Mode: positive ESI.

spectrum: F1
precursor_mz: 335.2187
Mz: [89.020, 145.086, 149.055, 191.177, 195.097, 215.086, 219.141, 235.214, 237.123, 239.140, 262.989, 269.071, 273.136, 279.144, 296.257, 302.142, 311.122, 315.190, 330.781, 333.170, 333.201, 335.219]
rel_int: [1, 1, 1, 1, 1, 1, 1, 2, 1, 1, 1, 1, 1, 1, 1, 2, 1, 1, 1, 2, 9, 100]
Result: Tentative composition C18H32NaO4+. This scan alone may not settle the call. RT 4.1 min.

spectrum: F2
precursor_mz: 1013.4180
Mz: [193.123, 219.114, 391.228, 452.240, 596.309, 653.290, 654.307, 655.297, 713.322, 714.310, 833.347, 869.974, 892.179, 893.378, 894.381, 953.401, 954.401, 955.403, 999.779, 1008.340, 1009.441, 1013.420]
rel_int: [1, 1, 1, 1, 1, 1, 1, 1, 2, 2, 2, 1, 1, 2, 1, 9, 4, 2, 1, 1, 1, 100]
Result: Tentative composition C46H70NaO23+. This scan alone may not settle the call. RT 4.1 min.
Peak assignments: 1013.420 C46H70NaO23+ precursor; 833.347 C40H58NaO17+; 193.123 C12H17O2+

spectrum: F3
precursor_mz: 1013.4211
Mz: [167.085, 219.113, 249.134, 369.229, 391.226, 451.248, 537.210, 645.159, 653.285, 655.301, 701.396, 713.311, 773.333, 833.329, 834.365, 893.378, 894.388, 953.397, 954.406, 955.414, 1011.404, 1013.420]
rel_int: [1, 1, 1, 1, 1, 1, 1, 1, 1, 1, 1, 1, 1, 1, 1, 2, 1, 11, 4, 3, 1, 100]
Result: Tentative composition C46H70NaO23+. This scan alone may not settle the call. RT 4.1 min.
Peak assignments: 1013.420 C46H70NaO23+ precursor; 369.229 C20H33O6+; 249.134 C11H21O6+; 167.085 C13H11+

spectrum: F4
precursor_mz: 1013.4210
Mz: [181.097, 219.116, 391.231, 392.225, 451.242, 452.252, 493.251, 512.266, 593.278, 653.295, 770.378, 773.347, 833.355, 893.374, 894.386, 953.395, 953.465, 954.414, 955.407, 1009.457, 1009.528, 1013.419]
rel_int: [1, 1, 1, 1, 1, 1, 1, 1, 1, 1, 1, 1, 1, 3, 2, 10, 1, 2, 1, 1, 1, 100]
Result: Tentative composition C46H70NaO23+. This scan alone may not settle the call. RT 4.1 min.
Peak assignments: 1013.419 C46H70NaO23+ precursor; 953.395 C44H66NaO21+; 833.355 C40H58NaO17+

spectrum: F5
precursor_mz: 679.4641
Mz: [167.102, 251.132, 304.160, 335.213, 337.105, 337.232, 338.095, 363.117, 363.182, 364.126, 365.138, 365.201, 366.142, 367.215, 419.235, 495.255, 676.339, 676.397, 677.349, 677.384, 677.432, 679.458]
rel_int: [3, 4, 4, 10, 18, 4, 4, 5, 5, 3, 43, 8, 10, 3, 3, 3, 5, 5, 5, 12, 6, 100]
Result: Tentative composition C33H68NaO12+. Another ion of the same compound would help confirm this. RT 4.1 min.

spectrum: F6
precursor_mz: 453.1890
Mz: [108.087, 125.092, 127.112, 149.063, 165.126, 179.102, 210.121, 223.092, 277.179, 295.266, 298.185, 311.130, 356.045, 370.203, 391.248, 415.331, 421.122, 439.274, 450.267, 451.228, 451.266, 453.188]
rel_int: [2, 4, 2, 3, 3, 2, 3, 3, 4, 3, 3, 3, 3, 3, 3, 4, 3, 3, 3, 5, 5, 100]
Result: Tentative composition C24H30NaO7+. Another ion of the same compound would help confirm this. RT 4.1 min.

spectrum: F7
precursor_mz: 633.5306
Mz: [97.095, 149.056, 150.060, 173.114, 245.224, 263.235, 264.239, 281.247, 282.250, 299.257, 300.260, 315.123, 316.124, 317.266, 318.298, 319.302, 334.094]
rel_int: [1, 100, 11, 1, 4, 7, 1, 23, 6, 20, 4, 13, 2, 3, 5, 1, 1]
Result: Tentative composition C36H73O8+. Much of the strong signal is not assigned to this ion. RT 4.2 min.

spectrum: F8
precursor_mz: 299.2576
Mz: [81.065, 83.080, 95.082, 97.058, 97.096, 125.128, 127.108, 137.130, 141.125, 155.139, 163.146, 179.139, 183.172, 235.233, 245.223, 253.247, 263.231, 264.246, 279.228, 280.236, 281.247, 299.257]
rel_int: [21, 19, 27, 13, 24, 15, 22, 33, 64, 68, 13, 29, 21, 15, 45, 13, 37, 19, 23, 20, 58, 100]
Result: The ion is C18H35O3+. Much of the strong signal is not assigned to this ion. RT 4.2 min.

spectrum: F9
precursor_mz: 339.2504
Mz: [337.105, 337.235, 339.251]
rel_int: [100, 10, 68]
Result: Tentative composition C18H36NaO4+. RT 4.2 min.

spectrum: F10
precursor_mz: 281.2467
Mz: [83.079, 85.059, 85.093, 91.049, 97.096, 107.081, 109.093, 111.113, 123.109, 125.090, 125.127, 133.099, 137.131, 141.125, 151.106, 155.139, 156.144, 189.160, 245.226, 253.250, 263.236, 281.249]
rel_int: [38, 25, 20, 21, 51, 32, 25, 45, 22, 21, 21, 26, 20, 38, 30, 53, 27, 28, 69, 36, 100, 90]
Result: The ion is C18H33O2+. Much of the strong signal is not assigned to this ion. RT 4.2 min.

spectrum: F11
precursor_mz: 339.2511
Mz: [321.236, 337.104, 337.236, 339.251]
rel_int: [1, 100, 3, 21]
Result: Tentative composition C18H36NaO4+. This scan alone may not settle the call. Much of the strong signal is not assigned to this ion. RT 4.3 min.

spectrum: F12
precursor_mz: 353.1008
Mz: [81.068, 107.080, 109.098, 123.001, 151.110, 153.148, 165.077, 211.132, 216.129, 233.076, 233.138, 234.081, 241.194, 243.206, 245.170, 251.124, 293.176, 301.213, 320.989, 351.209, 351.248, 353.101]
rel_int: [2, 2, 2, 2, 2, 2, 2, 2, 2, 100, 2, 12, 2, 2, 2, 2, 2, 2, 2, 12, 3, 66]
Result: Ion C18H18NaO6+, likely [M+Na]+ of C18H18O6; structure open. This scan alone may not settle the call. RT 4.3 min.
Ranked candidates for C18H18O6 [M+Na]+: 4-(2-hydroxybenzoyl)oxybutyl 2-hydroxybenzoate, O=C(OCCCCOC(=O)c1ccccc1O)c1ccccc1O (in silico) (0.14); 3-(2-hydroxybenzoyl)oxybutyl 2-hydroxybenzoate, CC(CCOC(=O)c1ccccc1O)OC(=O)c1ccccc1O (0.05); other (0.81)
Peak assignments: 353.101 C18H18NaO6+ precursor; 233.076 C11H14NaO4+

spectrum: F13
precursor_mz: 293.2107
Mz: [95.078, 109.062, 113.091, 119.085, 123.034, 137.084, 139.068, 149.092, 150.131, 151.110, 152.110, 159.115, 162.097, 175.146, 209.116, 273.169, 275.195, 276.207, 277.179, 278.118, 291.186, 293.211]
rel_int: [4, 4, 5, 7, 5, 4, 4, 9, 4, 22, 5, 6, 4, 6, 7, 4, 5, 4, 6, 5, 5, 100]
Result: Tentative composition C18H29O3+. RT 4.3 min.

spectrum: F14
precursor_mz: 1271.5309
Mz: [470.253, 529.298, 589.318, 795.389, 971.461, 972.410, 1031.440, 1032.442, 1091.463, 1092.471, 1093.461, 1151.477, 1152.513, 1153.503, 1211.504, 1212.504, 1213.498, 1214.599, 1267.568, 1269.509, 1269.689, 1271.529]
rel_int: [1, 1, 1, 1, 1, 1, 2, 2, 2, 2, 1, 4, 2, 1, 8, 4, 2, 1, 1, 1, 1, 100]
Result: Neutral losses: C2H4O2 to 1211.504, C6H12O6 to 1091.463. RT 4.3 min.

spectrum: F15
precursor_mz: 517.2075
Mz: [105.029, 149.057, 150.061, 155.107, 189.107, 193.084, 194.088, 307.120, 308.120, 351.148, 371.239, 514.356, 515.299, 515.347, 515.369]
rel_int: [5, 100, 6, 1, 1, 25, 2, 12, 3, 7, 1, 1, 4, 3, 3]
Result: Tentative composition C27H33O10+. Another ion of the same compound would help confirm this. Much of the strong signal is not assigned to this ion. RT 4.4 min.

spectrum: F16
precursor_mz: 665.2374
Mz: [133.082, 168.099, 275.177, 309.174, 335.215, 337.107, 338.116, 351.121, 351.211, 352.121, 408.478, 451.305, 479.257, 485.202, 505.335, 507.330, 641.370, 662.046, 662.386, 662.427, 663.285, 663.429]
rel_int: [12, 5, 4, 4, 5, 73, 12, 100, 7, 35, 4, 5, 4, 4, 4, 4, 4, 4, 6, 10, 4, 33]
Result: Unassigned. RT 4.4 min.

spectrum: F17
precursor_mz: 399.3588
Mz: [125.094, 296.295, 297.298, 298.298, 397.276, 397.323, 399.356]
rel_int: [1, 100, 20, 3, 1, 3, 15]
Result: [M+H]+ of C23H46N2O3; probably pendecamaine, CCCCCCCCCCCCCCCC(=O)NCCC[N+](C)(C)CC(=O)[O-] or a near isomer. Class: Carboxylic acids and derivatives. RT 4.4 min.
Ranked candidates for C23H46N2O3 [M+H]+: pendecamaine, CCCCCCCCCCCCCCCC(=O)NCCC[N+](C)(C)CC(=O)[O-] (0.80); other (0.20)
Peak assignments: 399.356 C23H47N2O3+ precursor; 296.295 C19H38NO+

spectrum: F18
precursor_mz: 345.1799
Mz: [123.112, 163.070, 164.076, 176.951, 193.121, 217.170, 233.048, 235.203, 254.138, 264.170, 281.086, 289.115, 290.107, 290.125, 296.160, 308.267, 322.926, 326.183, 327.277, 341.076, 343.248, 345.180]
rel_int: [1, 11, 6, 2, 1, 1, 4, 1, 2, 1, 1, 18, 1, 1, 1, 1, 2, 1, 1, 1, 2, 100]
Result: Ion C19H25N2O4+, likely [M+H]+ of C19H24N2O4; structure open. This scan alone may not settle the call. RT 4.4 min.
Peak assignments: 345.180 C19H25N2O4+ precursor; 289.115 C15H17N2O4+; 254.138 C13H20NO4+; 217.170 C14H21N2+; 193.121 C12H17O2+; 163.070 C5H11N2O4+

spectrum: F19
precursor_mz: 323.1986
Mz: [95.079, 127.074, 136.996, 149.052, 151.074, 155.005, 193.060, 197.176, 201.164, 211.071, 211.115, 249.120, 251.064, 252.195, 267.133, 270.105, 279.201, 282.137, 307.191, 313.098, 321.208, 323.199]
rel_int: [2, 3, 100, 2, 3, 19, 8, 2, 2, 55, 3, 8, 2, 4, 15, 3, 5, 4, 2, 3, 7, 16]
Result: Tentative composition C15H32O5P+. This scan alone may not settle the call. RT 4.4 min.

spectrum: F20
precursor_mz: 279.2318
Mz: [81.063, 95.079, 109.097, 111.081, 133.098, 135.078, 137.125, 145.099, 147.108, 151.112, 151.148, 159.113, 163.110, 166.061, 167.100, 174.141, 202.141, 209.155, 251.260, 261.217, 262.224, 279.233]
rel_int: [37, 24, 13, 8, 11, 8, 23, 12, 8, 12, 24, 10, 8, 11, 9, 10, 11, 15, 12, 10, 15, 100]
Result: Tentative composition C18H31O2+. RT 4.4 min.

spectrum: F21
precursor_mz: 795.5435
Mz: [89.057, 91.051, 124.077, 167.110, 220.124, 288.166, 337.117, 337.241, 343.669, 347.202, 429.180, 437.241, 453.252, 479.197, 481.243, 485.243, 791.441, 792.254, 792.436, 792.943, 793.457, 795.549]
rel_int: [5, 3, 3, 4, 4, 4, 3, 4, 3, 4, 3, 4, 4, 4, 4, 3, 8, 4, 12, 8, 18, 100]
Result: The ion is C39H80NaO14+. Another ion of the same compound would help confirm this. RT 4.4 min.

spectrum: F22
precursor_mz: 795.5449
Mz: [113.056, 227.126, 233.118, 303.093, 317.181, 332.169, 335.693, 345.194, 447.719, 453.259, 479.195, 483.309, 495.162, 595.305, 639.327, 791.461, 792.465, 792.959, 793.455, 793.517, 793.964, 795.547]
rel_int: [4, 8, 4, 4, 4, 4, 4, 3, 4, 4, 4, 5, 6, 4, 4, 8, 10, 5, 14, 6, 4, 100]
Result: The ion is C39H80NaO14+. Another ion of the same compound would help confirm this. RT 4.5 min.

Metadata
Organism: Homo sapiens
MS platform: maXis
Study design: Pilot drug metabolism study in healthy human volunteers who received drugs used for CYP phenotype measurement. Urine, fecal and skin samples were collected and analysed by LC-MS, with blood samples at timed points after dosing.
Material: skin
Clinical group: healthy
Project: DrugMetabolism
Keywords: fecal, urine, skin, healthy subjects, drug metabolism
